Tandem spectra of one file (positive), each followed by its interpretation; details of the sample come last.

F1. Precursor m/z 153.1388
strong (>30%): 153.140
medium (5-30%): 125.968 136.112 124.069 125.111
Losses from the precursor: NH3 to 136.112. Ion formula probably C9H17N2+. Retention 572 s.

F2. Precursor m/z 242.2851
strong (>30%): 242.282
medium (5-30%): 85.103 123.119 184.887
The ion is C16H36N+. Retention 566 s.

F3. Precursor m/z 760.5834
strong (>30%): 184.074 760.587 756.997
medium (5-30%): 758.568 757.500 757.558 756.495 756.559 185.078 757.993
The ion is C42H83NO8P+. This scan alone may not settle the call. Retention 642 s.

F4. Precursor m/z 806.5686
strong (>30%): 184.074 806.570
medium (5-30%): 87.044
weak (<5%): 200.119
Probably PC 38:6, C46H80NO8P, as [M+H]+. (p = 0.75). Retention 677 s.

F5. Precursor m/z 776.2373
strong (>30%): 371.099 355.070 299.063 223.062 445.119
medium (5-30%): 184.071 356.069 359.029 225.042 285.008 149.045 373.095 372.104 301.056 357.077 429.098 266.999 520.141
Likely siloxane background ion. This scan alone may not settle the call. (p = 0.93). Retention 675 s.

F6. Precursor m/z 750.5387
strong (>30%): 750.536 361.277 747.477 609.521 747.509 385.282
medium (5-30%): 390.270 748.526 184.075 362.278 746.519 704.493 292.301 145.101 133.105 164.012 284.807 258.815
Losses from the precursor: C2H6O to 704.493. Ion formula probably C43H77NO7P+. This scan alone may not settle the call. Retention 711 s.

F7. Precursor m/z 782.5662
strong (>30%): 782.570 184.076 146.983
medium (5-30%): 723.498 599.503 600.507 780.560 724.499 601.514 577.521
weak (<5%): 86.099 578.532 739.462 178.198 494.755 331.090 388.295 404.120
Ion formula probably C42H82NNaO8P+. Likely class: Glycerophospholipids. (p = 0.83). Retention 652 s.

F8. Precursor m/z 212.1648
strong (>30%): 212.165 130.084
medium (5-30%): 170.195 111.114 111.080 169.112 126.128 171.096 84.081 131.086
Likely formula C12H21NO2 ([M+H]+, ion C12H22NO2+). Retention 657 s.

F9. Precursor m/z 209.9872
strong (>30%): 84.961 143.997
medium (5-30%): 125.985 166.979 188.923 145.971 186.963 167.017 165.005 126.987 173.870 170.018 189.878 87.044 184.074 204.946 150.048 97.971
Losses from the precursor: HNCO to 166.979, CH2O2 + H2O to 145.971. No formula scored well. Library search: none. Retention 898 s.

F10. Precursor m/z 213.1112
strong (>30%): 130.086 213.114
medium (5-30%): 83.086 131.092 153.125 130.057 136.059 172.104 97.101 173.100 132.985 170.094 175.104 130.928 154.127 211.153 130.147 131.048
Fragments with one fitting formula: 97.101 C7H13+, 83.086 C6H11+. No formula scored well. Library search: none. Retention 703 s.

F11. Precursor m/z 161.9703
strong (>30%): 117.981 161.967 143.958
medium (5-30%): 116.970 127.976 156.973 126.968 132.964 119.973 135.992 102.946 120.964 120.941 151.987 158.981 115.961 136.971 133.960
Likely inorganic or metal-containing ion. (p = 0.80). Retention 884 s.

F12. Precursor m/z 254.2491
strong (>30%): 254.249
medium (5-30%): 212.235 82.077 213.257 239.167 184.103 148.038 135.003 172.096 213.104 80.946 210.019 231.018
Losses from the precursor: C2H2O to 212.235. Ion formula probably C16H32NO+. This scan alone may not settle the call. Retention 844 s.

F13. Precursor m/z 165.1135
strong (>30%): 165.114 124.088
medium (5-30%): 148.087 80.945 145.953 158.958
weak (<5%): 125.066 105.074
Losses from the precursor: NH3 to 148.087. Ion formula probably C8H13N4+. (p = 0.80). Retention 781 s.

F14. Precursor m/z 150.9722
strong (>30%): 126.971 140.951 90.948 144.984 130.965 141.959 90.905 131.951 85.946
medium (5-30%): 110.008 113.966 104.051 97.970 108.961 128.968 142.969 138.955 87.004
Losses from the precursor: HF to 130.965, C2H2O to 108.961. No formula scored well. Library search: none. Retention 899 s.

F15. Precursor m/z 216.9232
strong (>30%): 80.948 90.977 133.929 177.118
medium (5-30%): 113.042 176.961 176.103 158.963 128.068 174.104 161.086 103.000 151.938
Reads as salt cluster ion (C2H2O4ClNa4+). This scan alone may not settle the call. (p = 0.95). Retention 764 s.

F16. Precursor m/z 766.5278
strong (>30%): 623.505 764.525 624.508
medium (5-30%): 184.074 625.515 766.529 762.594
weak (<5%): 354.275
Ion formula probably C43H75NO8P+. What was isolated is the M+2 isotope of that ion. (p = 0.57). Retention 657 s.

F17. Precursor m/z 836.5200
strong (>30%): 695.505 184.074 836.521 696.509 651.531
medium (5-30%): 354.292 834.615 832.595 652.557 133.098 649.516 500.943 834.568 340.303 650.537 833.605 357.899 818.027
Ion formula probably C49H75NO8P+. This scan alone may not settle the call. (p = 0.73). Retention 598 s.

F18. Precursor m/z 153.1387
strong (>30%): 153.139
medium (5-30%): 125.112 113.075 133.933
Ion formula probably C9H17N2+. Retention 607 s.

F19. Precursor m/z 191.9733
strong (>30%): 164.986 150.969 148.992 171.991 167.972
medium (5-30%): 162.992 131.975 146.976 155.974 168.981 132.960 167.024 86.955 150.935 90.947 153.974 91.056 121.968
No formula scored well. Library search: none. Retention 901 s.

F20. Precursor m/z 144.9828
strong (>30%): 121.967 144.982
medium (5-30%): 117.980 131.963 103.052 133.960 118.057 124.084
Likely inorganic or metal-containing ion. (p = 0.80). Retention 594 s.

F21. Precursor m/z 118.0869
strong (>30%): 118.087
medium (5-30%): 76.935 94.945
Ion formula probably C5H12NO2+. Retention 588 s.

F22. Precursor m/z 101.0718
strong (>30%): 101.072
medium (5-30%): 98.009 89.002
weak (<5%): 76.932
Ion formula probably C4H9N2O+. Retention 710 s.

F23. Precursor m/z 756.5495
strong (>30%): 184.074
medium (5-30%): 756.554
A weak lead: PC 34:3, C42H78NO8P, [M+H]+. This scan alone may not settle the call. (p = 0.63). Retention 679 s.

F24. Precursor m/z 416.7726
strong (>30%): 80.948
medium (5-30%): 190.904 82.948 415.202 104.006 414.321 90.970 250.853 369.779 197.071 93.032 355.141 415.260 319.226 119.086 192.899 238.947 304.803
Likely inorganic or metal-containing ion. This scan alone may not settle the call. (p = 0.66). Retention 746 s.

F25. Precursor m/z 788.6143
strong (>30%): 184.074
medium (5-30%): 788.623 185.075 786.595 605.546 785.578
Likely formula C44H86NO8P ([M+H]+, ion C44H87NO8P+). Likely class: Glycerophospholipids. (p = 0.93). Retention 597 s.

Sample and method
Organism: Mus musculus
Mass spectrometer: maXis
Sample: health: autism spectrum disorder model
Data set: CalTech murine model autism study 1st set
